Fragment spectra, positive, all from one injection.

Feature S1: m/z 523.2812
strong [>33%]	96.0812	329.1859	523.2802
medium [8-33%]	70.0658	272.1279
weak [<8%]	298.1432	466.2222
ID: By mass alone: 96.0812 C6H10N+. Formula candidates: C30H39N2O6+, score 0.17. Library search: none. RT = 273 s

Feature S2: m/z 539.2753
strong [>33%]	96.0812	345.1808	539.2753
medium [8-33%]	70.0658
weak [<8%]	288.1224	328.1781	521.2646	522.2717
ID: Formula candidates: C30H39N2O7+, score 0.88. If right, neutral C30H38N2O7, [M+H]+. If C30H39N2O7+: fragments: 345.1808 C19H25N2O4+, 96.0812 C6H10N+, 70.0658 C4H8N+. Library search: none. RT = 273 s

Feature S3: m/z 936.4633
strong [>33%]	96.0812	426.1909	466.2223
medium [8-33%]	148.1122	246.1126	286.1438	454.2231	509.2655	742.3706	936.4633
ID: By mass alone: 148.1122 C10H14N+, 96.0812 C6H10N+. No formula scored well. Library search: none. RT = 274 s

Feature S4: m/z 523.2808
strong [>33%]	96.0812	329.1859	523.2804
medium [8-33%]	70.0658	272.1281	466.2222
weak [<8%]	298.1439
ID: Formula candidates: C30H39N2O6+, score 0.74. If C30H39N2O6+: fragment formulas: 466.2222 C27H32NO6+, 329.1859 C19H25N2O3+, 298.1439 C18H20NO3+, 272.1281 C16H18NO3+, 96.0812 C6H10N+, 70.0658 C4H8N+. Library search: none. RT = 274 s

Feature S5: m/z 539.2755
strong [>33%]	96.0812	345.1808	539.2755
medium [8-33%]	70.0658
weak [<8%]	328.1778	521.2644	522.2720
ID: Formula candidates: C30H39N2O7+, score 0.89. If right, neutral C30H38N2O7, [M+H]+. If C30H39N2O7+: fragment formulas: 345.1808 C19H25N2O4+, 96.0812 C6H10N+, 70.0658 C4H8N+. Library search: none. RT = 275 s

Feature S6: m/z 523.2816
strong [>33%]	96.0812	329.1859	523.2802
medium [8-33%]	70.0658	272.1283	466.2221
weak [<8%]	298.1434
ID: By mass alone: 96.0812 C6H10N+. Formula candidates: C30H39N2O6+, score 0.12. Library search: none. RT = 275 s

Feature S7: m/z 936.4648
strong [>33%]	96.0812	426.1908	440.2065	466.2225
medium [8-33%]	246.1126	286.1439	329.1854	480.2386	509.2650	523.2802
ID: By mass alone: 96.0812 C6H10N+. No formula scored well. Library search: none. RT = 275 s

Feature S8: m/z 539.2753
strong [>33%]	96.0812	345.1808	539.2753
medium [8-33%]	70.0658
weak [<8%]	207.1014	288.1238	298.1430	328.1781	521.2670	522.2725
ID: Formula candidates: C30H39N2O7+, score 0.82. If right, neutral C30H38N2O7, [M+H]+. If C30H39N2O7+: peaks explained: 345.1808 C19H25N2O4+, 96.0812 C6H10N+, 70.0658 C4H8N+. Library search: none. RT = 276 s

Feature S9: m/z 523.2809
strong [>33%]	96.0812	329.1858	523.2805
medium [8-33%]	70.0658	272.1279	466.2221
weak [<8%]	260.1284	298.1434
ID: By mass alone: 96.0812 C6H10N+. Formula candidates: C30H39N2O6+, score 0.49. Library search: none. RT = 276 s

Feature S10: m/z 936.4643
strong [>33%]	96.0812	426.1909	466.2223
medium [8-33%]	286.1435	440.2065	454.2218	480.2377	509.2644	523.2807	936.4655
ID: By mass alone: 96.0812 C6H10N+. No formula scored well. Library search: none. RT = 276 s

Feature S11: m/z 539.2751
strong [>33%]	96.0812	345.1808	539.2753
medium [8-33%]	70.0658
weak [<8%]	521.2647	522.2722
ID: Formula candidates: C30H39N2O7+, score 0.71. If right, neutral C30H38N2O7, [M+H]+. If C30H39N2O7+: fragments: 345.1808 C19H25N2O4+, 96.0812 C6H10N+, 70.0658 C4H8N+. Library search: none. RT = 277 s

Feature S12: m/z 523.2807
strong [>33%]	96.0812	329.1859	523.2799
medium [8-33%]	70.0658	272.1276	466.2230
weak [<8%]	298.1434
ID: Formula candidates: C30H39N2O6+, score 0.79. If C30H39N2O6+: fragment formulas: 466.2230 C27H32NO6+, 329.1859 C19H25N2O3+, 298.1434 C18H20NO3+, 272.1276 C16H18NO3+, 96.0812 C6H10N+, 70.0658 C4H8N+. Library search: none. RT = 277 s

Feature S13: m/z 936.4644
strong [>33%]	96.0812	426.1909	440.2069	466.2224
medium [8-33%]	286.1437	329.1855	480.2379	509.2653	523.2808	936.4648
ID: By mass alone: 96.0812 C6H10N+. No formula scored well. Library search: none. RT = 277 s

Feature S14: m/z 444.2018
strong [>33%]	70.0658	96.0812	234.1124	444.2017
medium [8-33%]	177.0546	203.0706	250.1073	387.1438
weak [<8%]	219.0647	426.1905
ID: Tentative composition C24H30NO7+. (p = 0.88). RT = 278 s.
Assigned peaks: 70.0658 C4H8N+ | 96.0812 C6H10N+ | 177.0546 C10H9O3+ | 203.0706 C12H11O3+ | 219.0647 C12H11O4+ | 234.1124 C13H16NO3+ | 250.1073 C13H16NO4+ | 387.1438 C21H23O7+ (loss of C3H7N) | 426.1905 C24H28NO6+ (loss of H2O) | 444.2017 C24H30NO7+ (precursor)

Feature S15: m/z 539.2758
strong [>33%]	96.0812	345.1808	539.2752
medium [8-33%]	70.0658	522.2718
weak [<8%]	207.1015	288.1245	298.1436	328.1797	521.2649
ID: Formula candidates: C30H39N2O7+, score 0.88. If right, neutral C30H38N2O7, [M+H]+. If C30H39N2O7+: peaks explained: 521.2649 C30H37N2O6+, 345.1808 C19H25N2O4+, 298.1436 C18H20NO3+, 96.0812 C6H10N+, 70.0658 C4H8N+. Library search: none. RT = 278 s

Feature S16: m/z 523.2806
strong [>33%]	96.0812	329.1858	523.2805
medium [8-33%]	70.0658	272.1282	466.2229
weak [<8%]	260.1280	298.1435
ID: Formula candidates: C30H39N2O6+, score 0.78. If C30H39N2O6+: peaks explained: 466.2229 C27H32NO6+, 329.1858 C19H25N2O3+, 298.1435 C18H20NO3+, 272.1282 C16H18NO3+, 96.0812 C6H10N+, 70.0658 C4H8N+. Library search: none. RT = 278 s

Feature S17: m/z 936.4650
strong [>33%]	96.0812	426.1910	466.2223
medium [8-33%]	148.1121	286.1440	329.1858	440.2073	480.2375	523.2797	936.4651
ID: By mass alone: 148.1121 C10H14N+, 96.0812 C6H10N+. No formula scored well. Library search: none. RT = 279 s

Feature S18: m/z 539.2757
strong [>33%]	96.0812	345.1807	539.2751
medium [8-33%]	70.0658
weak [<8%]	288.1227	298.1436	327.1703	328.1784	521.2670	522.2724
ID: Formula candidates: C30H39N2O7+, score 0.86. If right, neutral C30H38N2O7, [M+H]+. If C30H39N2O7+: assigned ions: 345.1807 C19H25N2O4+, 96.0812 C6H10N+, 70.0658 C4H8N+. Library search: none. RT = 279 s

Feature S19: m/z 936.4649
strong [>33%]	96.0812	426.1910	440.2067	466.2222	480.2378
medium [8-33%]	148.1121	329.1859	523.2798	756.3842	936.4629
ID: By mass alone: 148.1121 C10H14N+, 96.0812 C6H10N+. No formula scored well. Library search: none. RT = 280 s

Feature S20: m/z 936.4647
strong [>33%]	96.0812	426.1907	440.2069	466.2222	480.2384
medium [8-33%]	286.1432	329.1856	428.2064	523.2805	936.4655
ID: By mass alone: 96.0812 C6H10N+. No formula scored well. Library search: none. RT = 281 s

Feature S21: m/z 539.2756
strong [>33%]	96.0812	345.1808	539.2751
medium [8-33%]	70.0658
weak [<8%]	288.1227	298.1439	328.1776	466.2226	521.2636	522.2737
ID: Formula candidates: C30H39N2O7+, score 0.85. If right, neutral C30H38N2O7, [M+H]+. If C30H39N2O7+: fragments: 345.1808 C19H25N2O4+, 298.1439 C18H20NO3+, 96.0812 C6H10N+, 70.0658 C4H8N+. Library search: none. RT = 282 s

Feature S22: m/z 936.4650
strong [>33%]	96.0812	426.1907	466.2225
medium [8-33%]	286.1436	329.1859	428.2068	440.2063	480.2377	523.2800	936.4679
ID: By mass alone: 96.0812 C6H10N+. No formula scored well. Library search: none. RT = 282 s

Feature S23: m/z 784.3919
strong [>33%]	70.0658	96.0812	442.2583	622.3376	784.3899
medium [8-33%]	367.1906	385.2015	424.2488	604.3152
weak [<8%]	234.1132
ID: By mass alone: 96.0812 C6H10N+, 70.0658 C4H8N+. Often a marker: 70.0658 (proline immonium); isomers are possible. No formula scored well. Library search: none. RT = 282 s

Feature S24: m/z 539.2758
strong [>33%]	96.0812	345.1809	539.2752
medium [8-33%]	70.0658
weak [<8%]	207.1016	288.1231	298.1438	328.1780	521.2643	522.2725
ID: Formula candidates: C30H39N2O7+, score 0.85. If right, neutral C30H38N2O7, [M+H]+. If C30H39N2O7+: main product ions: 345.1809 C19H25N2O4+, 298.1438 C18H20NO3+, 96.0812 C6H10N+, 70.0658 C4H8N+. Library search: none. RT = 283 s

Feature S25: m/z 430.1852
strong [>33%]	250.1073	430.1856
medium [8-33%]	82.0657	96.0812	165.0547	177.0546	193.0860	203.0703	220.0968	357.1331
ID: Formula candidates: C23H28NO7+, score 0.67. If right, neutral C23H27NO7, [M+H]+. If C23H28NO7+: peaks explained: 357.1331 C20H21O6+, 250.1073 C13H16NO4+, 220.0968 C12H14NO3+, 203.0703 C12H11O3+, 193.0860 C11H13O3+, 177.0546 C10H9O3+, 165.0547 C9H9O3+, 96.0812 C6H10N+, 82.0657 C5H8N+. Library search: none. RT = 283 s

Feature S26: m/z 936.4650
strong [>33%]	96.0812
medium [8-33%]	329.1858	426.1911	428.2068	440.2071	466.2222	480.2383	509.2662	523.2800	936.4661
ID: By mass alone: 96.0812 C6H10N+. No formula scored well. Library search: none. RT = 285 s

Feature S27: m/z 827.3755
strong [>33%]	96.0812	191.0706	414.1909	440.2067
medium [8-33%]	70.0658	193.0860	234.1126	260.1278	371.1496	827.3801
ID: Possibly a dimer of the ion at 414.1909. By mass alone: 96.0812 C6H10N+, 70.0658 C4H8N+. No formula scored well. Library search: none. RT = 285 s

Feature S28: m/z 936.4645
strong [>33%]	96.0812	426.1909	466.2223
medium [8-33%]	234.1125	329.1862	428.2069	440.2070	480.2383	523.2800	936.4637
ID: By mass alone: 96.0812 C6H10N+. No formula scored well. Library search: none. RT = 286 s

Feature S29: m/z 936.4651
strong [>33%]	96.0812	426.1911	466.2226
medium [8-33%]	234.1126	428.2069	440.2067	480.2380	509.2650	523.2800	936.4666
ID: By mass alone: 96.0812 C6H10N+. No formula scored well. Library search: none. RT = 287 s

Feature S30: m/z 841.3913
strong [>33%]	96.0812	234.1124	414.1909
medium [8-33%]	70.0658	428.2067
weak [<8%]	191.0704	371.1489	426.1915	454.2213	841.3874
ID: By mass alone: 96.0812 C6H10N+, 70.0658 C4H8N+. Often a marker: 70.0658 (proline immonium); isomers are possible. No formula scored well. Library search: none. RT = 287 s

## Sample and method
Organism: Areca catechu
MS platform: Orbitrap Fusion
Run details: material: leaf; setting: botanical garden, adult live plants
Study: UM Matthaei botanical garden & Herbarium
